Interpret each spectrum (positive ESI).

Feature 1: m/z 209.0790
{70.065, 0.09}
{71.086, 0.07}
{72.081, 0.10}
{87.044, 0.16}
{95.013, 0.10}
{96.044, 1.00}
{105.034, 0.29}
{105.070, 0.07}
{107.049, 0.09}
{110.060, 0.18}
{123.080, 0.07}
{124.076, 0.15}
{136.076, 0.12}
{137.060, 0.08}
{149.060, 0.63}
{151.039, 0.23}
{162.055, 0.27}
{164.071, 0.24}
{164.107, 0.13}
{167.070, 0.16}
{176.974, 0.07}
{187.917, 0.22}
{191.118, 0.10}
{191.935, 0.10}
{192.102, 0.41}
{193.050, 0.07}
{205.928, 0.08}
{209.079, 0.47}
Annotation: Low-mass fragments fit 137.060 C8H9O2+, 136.076 C8H10NO+, 123.080 C8H11O+, 107.049 C7H7O+, 105.070 C8H9+, 95.013 C5H3O2+, 87.044 C4H7O2+, 72.081 C4H10N+, 71.086 C5H11+, 70.065 C4H8N+. No formula scored well. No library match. RT 54 s.

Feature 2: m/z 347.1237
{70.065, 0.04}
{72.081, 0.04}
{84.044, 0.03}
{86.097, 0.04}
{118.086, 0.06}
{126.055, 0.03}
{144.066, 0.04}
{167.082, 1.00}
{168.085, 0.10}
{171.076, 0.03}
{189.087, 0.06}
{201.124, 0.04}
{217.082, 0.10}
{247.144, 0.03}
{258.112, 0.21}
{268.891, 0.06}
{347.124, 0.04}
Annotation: Ion C17H19N2O6+, likely [M+H]+ of C17H18N2O6; structure open. RT 55 s.
Peaks:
  m/z 70.065 C4H8N+
  m/z 118.086 C5H12NO2+
  m/z 167.082 C8H11N2O2+
  m/z 189.087 C7H13N2O4+
  m/z 217.082 C8H13N2O5+
  m/z 258.112 C15H16NO3+ (C2H3NO3 lost)
  m/z 347.124 C17H19N2O6+ precursor

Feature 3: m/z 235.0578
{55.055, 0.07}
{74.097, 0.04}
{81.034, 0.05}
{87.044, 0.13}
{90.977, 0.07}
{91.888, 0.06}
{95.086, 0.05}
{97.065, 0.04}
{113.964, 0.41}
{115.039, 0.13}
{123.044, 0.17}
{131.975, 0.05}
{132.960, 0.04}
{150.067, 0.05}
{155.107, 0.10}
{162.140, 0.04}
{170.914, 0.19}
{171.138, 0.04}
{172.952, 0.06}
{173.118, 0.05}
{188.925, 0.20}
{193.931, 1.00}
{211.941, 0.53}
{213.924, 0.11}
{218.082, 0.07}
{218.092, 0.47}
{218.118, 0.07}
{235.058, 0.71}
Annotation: Likely inorganic or metal-containing ion. A better scan would help confirm this. RT 55 s.
